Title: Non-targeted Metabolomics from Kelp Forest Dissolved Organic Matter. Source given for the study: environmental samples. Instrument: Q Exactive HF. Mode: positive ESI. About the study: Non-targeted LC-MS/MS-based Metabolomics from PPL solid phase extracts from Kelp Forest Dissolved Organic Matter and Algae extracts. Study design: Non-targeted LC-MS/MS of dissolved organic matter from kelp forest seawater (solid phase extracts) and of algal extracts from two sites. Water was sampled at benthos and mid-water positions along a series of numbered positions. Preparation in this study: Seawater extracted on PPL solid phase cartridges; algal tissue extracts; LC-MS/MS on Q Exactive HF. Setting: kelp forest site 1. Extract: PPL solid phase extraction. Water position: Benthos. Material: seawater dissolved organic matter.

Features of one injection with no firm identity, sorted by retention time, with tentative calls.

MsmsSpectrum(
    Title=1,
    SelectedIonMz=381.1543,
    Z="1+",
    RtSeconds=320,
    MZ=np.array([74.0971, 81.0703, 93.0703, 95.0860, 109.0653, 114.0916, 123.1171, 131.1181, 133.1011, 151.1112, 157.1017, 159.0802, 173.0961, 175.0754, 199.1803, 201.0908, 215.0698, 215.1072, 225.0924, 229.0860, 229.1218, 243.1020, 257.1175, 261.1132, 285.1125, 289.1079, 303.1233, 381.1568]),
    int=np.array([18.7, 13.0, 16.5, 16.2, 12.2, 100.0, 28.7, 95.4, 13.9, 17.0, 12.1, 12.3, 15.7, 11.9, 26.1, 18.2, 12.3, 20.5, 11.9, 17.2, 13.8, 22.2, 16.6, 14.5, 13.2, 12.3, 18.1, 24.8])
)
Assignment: Ion C19H25O8+, likely [M+H]+ of C19H24O8; structure open.
Annotated peaks: m/z 381.1568 C19H25O8+ precursor | m/z 303.1233 C17H19O5+ (C2H6O3 lost) | m/z 289.1079 C16H17O5+ (C3H8O3 lost) | m/z 285.1125 C17H17O4+ (C2H8O4 lost) | m/z 261.1132 C15H17O4+ (C4H8O4 lost) | m/z 257.1175 C16H17O3+ (C3H8O5 lost) | m/z 243.1020 C15H15O3+ (C4H10O5 lost) | m/z 229.1218 C15H17O2+ (C4H8O6 lost) | m/z 229.0860 C14H13O3+ (C5H12O5 lost) | m/z 215.1072 C14H15O2+ (C5H10O6 lost) | m/z 215.0698 C13H11O3+ (C6H14O5 lost) | m/z 201.0908 C13H13O2+ (C6H12O6 lost) | m/z 175.0754 C11H11O2+ | m/z 173.0961 C12H13O+ | m/z 159.0802 C11H11O+ | m/z 157.1017 C12H13+ | m/z 151.1112 C10H15O+ | m/z 133.1011 C10H13+ | m/z 123.1171 C9H15+ | m/z 109.0653 C7H9O+ | m/z 95.0860 C7H11+ | m/z 93.0703 C7H9+ | m/z 81.0703 C6H9+

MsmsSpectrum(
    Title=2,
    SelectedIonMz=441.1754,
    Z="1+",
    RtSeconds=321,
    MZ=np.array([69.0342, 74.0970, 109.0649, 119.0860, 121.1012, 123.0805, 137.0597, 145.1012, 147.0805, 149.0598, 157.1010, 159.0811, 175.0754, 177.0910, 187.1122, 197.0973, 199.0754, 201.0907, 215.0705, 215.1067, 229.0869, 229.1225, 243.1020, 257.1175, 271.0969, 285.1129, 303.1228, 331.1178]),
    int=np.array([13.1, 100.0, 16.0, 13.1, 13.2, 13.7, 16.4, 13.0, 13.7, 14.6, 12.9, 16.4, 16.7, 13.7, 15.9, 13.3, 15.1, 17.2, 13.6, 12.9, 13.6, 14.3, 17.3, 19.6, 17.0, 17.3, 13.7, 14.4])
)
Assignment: Best ion formula, uncertain: C21H29O10+.
Annotated peaks: m/z 331.1178 C18H19O6+ (C3H10O4 lost) | m/z 303.1228 C17H19O5+ (C4H10O5 lost) | m/z 257.1175 C16H17O3+ (C5H12O7 lost) | m/z 243.1020 C15H15O3+ (C6H14O7 lost) | m/z 229.1225 C15H17O2+ | m/z 229.0869 C14H13O3+ | m/z 215.1067 C14H15O2+ | m/z 215.0705 C13H11O3+ | m/z 201.0907 C13H13O2+ | m/z 199.0754 C13H11O2+ | m/z 197.0973 C14H13O+ | m/z 187.1122 C13H15O+ | m/z 177.0910 C11H13O2+ | m/z 175.0754 C11H11O2+ | m/z 159.0811 C11H11O+ | m/z 157.1010 C12H13+ | m/z 149.0598 C9H9O2+ | m/z 147.0805 C10H11O+ | m/z 145.1012 C11H13+ | m/z 137.0597 C8H9O2+ | m/z 123.0805 C8H11O+ | m/z 121.1012 C9H13+ | m/z 119.0860 C9H11+ | m/z 109.0649 C7H9O+ | m/z 69.0342 C4H5O+

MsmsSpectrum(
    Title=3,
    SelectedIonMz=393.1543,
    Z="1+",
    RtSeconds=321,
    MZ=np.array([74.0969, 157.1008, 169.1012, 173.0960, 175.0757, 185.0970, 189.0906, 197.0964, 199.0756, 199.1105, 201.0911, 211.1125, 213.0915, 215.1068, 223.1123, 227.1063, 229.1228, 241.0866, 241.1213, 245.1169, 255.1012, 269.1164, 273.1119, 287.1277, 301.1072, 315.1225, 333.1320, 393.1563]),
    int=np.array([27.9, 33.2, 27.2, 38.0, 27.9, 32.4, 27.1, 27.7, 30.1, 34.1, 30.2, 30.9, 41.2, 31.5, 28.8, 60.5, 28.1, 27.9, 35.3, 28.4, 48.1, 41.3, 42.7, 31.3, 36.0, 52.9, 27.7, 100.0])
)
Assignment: Ion C20H25O8+, likely [M+H]+ of C20H24O8; structure open.
Annotated peaks: m/z 393.1563 C20H25O8+ precursor | m/z 315.1225 C18H19O5+ (C2H6O3 lost) | m/z 301.1072 C17H17O5+ (C3H8O3 lost) | m/z 287.1277 C17H19O4+ (C3H6O4 lost) | m/z 273.1119 C16H17O4+ (C4H8O4 lost) | m/z 255.1012 C16H15O3+ (C4H10O5 lost) | m/z 245.1169 C15H17O3+ (C5H8O5 lost) | m/z 241.0866 C15H13O3+ (C5H12O5 lost) | m/z 229.1228 C15H17O2+ (C5H8O6 lost) | m/z 227.1063 C15H15O2+ (C5H10O6 lost) | m/z 223.1123 C16H15O+ (C4H10O7 lost) | m/z 215.1068 C14H15O2+ (C6H10O6 lost) | m/z 213.0915 C14H13O2+ (C6H12O6 lost) | m/z 211.1125 C15H15O+ (C5H10O7 lost) | m/z 201.0911 C13H13O2+ (C7H12O6 lost) | m/z 199.0756 C13H11O2+ (C7H14O6 lost) | m/z 197.0964 C14H13O+ (C6H12O7 lost) | m/z 189.0906 C12H13O2+ | m/z 185.0970 C13H13O+ | m/z 175.0757 C11H11O2+ | m/z 173.0960 C12H13O+ | m/z 169.1012 C13H13+ | m/z 157.1008 C12H13+

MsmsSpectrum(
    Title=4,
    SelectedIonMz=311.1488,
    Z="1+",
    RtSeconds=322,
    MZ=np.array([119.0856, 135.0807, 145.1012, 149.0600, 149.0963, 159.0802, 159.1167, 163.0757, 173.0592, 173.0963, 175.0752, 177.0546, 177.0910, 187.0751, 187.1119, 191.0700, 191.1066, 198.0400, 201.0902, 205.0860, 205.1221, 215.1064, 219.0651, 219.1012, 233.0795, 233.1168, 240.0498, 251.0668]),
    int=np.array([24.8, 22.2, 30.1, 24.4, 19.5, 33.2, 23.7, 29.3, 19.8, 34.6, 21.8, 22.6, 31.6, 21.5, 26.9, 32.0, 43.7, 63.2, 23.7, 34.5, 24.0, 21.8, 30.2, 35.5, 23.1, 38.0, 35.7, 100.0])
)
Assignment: Ion C16H23O6+, likely [M+H]+ of C16H22O6; structure open.
Annotated peaks: m/z 233.1168 C14H17O3+ (C2H6O3 lost) | m/z 219.1012 C13H15O3+ (C3H8O3 lost) | m/z 215.1064 C14H15O2+ (C2H8O4 lost) | m/z 205.1221 C13H17O2+ (C3H6O4 lost) | m/z 205.0860 C12H13O3+ (C4H10O3 lost) | m/z 191.1066 C12H15O2+ (C4H8O4 lost) | m/z 191.0700 C11H11O3+ (C5H12O3 lost) | m/z 187.1119 C13H15O+ (C3H8O5 lost) | m/z 177.0910 C11H13O2+ (C5H10O4 lost) | m/z 177.0546 C10H9O3+ (C6H14O3 lost) | m/z 175.0752 C11H11O2+ (C5H12O4 lost) | m/z 173.0963 C12H13O+ (C4H10O5 lost) | m/z 163.0757 C10H11O2+ (C6H12O4 lost) | m/z 159.1167 C12H15+ (C4H8O6 lost) | m/z 159.0802 C11H11O+ (C5H12O5 lost) | m/z 149.0963 C10H13O+ (C6H10O5 lost) | m/z 149.0600 C9H9O2+ (C7H14O4 lost) | m/z 145.1012 C11H13+ (C5H10O6 lost) | m/z 135.0807 C9H11O+ (C7H12O5 lost) | m/z 119.0856 C9H11+ (C7H12O6 lost)

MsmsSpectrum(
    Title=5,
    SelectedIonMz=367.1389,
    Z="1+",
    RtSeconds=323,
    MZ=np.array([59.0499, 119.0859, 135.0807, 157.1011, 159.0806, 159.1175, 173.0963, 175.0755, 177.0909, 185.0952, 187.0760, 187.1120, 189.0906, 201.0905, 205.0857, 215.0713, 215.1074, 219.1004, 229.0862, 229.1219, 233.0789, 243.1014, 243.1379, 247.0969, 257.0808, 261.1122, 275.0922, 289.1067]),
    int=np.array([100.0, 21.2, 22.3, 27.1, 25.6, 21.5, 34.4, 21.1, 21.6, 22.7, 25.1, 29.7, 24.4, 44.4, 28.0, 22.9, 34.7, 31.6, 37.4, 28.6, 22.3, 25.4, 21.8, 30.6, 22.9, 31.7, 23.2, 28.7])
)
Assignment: Ion C18H23O8+, likely [M+H]+ of C18H22O8; structure open.
Annotated peaks: m/z 289.1067 C16H17O5+ (C2H6O3 lost) | m/z 275.0922 C15H15O5+ (C3H8O3 lost) | m/z 261.1122 C15H17O4+ (C3H6O4 lost) | m/z 257.0808 C15H13O4+ (C3H10O4 lost) | m/z 247.0969 C14H15O4+ (C4H8O4 lost) | m/z 243.1379 C16H19O2+ (C2H4O6 lost) | m/z 243.1014 C15H15O3+ (C3H8O5 lost) | m/z 229.1219 C15H17O2+ (C3H6O6 lost) | m/z 229.0862 C14H13O3+ (C4H10O5 lost) | m/z 215.1074 C14H15O2+ (C4H8O6 lost) | m/z 215.0713 C13H11O3+ (C5H12O5 lost) | m/z 205.0857 C12H13O3+ (C6H10O5 lost) | m/z 201.0905 C13H13O2+ (C5H10O6 lost) | m/z 189.0906 C12H13O2+ (C6H10O6 lost) | m/z 187.1120 C13H15O+ (C5H8O7 lost) | m/z 187.0760 C12H11O2+ (C6H12O6 lost) | m/z 177.0909 C11H13O2+ (C7H10O6 lost) | m/z 175.0755 C11H11O2+ (C7H12O6 lost) | m/z 173.0963 C12H13O+ (C6H10O7 lost) | m/z 159.1175 C12H15+ | m/z 159.0806 C11H11O+ | m/z 157.1011 C12H13+ | m/z 135.0807 C9H11O+ | m/z 119.0859 C9H11+ | m/z 59.0499 C3H7O+

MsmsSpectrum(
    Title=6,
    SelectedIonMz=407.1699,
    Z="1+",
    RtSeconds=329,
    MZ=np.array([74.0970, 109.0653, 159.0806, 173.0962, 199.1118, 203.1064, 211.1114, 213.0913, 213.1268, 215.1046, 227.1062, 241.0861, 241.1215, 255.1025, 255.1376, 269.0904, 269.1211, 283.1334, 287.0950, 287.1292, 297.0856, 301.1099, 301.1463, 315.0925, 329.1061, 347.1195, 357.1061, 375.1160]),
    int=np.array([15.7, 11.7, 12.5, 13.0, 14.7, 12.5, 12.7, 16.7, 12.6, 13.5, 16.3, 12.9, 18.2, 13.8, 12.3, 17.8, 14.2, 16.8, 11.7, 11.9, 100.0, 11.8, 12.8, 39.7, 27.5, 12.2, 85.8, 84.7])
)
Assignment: Best ion formula, uncertain: C21H27O8+. This scan alone may not settle the call.

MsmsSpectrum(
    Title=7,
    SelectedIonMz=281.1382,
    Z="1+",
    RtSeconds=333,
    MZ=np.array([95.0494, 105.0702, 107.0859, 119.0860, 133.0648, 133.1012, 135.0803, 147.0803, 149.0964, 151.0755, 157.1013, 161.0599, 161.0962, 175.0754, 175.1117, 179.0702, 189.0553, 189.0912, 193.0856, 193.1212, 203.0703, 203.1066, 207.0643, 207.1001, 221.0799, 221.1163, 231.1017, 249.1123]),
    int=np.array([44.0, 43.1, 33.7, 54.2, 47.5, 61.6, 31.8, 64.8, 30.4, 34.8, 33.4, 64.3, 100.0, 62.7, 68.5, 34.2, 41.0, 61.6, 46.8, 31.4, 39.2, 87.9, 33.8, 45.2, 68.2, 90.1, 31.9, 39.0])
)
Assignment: Ion C15H21O5+, likely [M+H]+ of C15H20O5; structure open.
Annotated peaks: m/z 249.1123 C14H17O4+ (CH4O lost) | m/z 231.1017 C14H15O3+ (CH6O2 lost) | m/z 203.1066 C13H15O2+ (C2H6O3 lost) | m/z 203.0703 C12H11O3+ (C3H10O2 lost) | m/z 193.0856 C11H13O3+ (C4H8O2 lost) | m/z 189.0912 C12H13O2+ (C3H8O3 lost) | m/z 179.0702 C10H11O3+ (C5H10O2 lost) | m/z 175.1117 C12H15O+ (C3H6O4 lost) | m/z 175.0754 C11H11O2+ (C4H10O3 lost) | m/z 161.0962 C11H13O+ (C4H8O4 lost) | m/z 161.0599 C10H9O2+ (C5H12O3 lost) | m/z 157.1013 C12H13+ (C3H8O5 lost) | m/z 151.0755 C9H11O2+ (C6H10O3 lost) | m/z 149.0964 C10H13O+ (C5H8O4 lost) | m/z 147.0803 C10H11O+ (C5H10O4 lost) | m/z 135.0803 C9H11O+ (C6H10O4 lost) | m/z 133.1012 C10H13+ (C5H8O5 lost) | m/z 133.0648 C9H9O+ (C6H12O4 lost) | m/z 119.0860 C9H11+ (C6H10O5 lost) | m/z 107.0859 C8H11+ (C7H10O5 lost) | m/z 105.0702 C8H9+ (C7H12O5 lost) | m/z 95.0494 C6H7O+ (C9H14O4 lost)

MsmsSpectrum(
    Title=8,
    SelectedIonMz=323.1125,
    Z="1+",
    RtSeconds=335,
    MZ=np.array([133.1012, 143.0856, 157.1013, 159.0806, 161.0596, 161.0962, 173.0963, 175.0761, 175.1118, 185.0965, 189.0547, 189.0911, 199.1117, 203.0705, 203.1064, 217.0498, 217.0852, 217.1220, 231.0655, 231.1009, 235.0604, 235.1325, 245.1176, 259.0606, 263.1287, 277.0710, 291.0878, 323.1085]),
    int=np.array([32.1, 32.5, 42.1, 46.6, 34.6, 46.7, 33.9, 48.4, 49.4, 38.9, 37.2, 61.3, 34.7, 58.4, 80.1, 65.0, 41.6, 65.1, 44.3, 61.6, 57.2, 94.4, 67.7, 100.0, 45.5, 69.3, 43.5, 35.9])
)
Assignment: Ion C16H19O7+, likely [M+H]+ of C16H18O7; structure open.
Annotated peaks: m/z 291.0878 C15H15O6+ (CH4O lost) | m/z 277.0710 C14H13O6+ (C2H6O lost) | m/z 259.0606 C14H11O5+ (C2H8O2 lost) | m/z 245.1176 C15H17O3+ (CH2O4 lost) | m/z 235.1325 C14H19O3+ (C2O4 lost) | m/z 235.0604 C12H11O5+ (C4H8O2 lost) | m/z 231.0655 C13H11O4+ (C3H8O3 lost) | m/z 217.1220 C14H17O2+ (C2H2O5 lost) | m/z 217.0498 C12H9O4+ (C4H10O3 lost) | m/z 203.1064 C13H15O2+ (C3H4O5 lost) | m/z 203.0705 C12H11O3+ (C4H8O4 lost) | m/z 199.1117 C14H15O+ (C2H4O6 lost) | m/z 189.0911 C12H13O2+ (C4H6O5 lost) | m/z 189.0547 C11H9O3+ (C5H10O4 lost) | m/z 185.0965 C13H13O+ (C3H6O6 lost) | m/z 175.1118 C12H15O+ (C4H4O6 lost) | m/z 175.0761 C11H11O2+ (C5H8O5 lost) | m/z 173.0963 C12H13O+ (C4H6O6 lost) | m/z 161.0962 C11H13O+ (C5H6O6 lost) | m/z 161.0596 C10H9O2+ (C6H10O5 lost) | m/z 159.0806 C11H11O+ (C5H8O6 lost) | m/z 157.1013 C12H13+ (C4H6O7 lost) | m/z 143.0856 C11H11+ (C5H8O7 lost) | m/z 133.1012 C10H13+ (C6H6O7 lost)
